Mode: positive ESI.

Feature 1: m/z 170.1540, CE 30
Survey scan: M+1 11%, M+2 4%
(170.1538, 100) (precursor)
(141.1273, 67) (C9H17O+ loss of CH3N)
(123.1170, 51) (C9H15+ loss of CH5NO)
(112.1123, 10) (C7H14N+ loss of C3H6O)
(111.0921, 61)
(110.0969, 12) (C7H12N+ loss of C3H8O)
(89.0715, 25)
(86.0970, 20) (C5H12N+ loss of C5H8O)
(83.0862, 23) (C6H11+ loss of C4H9NO)
(72.0452, 16) (C3H6NO+ loss of C7H14)
Ion C10H20NO+, likely [M+H]+ of C10H19NO; structure open. Eluted at 50 s.

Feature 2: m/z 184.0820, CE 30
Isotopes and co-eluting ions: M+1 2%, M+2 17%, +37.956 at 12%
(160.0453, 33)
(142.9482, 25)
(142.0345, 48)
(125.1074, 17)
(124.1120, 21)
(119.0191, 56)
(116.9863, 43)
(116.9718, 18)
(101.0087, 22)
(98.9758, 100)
Mass differences fit C3H6 to 142.0345. Eluted at 52 s.

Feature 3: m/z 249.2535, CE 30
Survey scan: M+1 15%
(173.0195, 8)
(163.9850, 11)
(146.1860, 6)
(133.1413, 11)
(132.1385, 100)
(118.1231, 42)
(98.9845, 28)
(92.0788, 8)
Low-mass fragments fit 132.1385 C7H18NO+, 118.1231 C6H16NO+. Eluted at 53 s.

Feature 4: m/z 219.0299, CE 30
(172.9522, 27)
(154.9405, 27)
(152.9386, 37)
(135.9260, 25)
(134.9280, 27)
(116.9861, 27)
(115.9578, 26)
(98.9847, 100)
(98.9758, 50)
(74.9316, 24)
Likely inorganic or metal-containing ion. The spectrum may be mixed. Eluted at 54 s.

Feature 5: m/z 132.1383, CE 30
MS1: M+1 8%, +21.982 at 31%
(132.1383, 100) (precursor)
(130.1590, 5)
(115.1360, 4)
(114.1281, 3) (C7H16N+ loss of H2O)
(100.1125, 6) (C6H14N+ loss of CH4O)
(90.0919, 62) (C4H12NO+ loss of C3H6)
(88.1126, 4) (C5H14N+ loss of C2H4O)
(86.0970, 40) (C5H12N+ loss of C2H6O)
(72.0815, 37) (C4H10N+ loss of C3H8O)
(58.0660, 8) (C3H8N+ loss of C4H10O)
Ion C7H18NO+, likely [M+H]+ of C7H17NO; structure open. Likely class: Organonitrogen compounds. Eluted at 69 s.
Candidates for C7H17NO [M+H]+, with the chance of each: N-methyl-N-propylpropan-1-amine oxide, CCC[N+](C)([O-])CCC (in silico), p=0.13 | not listed, p=0.87

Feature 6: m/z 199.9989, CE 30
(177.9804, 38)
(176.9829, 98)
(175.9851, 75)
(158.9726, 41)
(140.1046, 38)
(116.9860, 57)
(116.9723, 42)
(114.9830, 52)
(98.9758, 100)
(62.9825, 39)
Likely inorganic or metal-containing ion. The spectrum may be mixed. Eluted at 70 s.

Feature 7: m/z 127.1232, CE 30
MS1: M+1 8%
(127.1230, 100) (precursor)
(125.1074, 5)
(99.0809, 6)
(88.1127, 20) (C5H14N+ loss of C2HN)
(84.0815, 5) (C5H10N+ loss of C2H5N)
(72.0816, 4) (C4H10N+ loss of C3H5N)
(70.0659, 24) (C4H8N+ loss of C3H7N)
(62.9826, 16)
(58.0660, 86) (C3H8N+ loss of C4H7N)
(56.0504, 20) (C3H6N+ loss of C4H9N)
Ion C7H15N2+, likely [M+H]+ of C7H14N2; structure open. Eluted at 71 s.

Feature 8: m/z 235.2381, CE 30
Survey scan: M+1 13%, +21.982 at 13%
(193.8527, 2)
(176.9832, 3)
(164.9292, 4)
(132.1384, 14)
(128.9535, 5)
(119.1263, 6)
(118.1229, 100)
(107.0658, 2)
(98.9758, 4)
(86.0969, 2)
Possibly a dimer of the ion at 118.1229. Low-mass fragments fit 132.1384 C7H18NO+, 118.1229 C6H16NO+. Eluted at 71 s.

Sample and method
Source: Homo sapiens
Mass spectrometer: Thermo Q Exactive Orbitrap
This injection: material: cultured cells; strain: mobilized peripheral blood CD34+ cells; chromatography: Reversed phase; ACQUITY UPLC HSS T3 (150 x 2.1mm,1.8um); group: mPB-CD34+
Project: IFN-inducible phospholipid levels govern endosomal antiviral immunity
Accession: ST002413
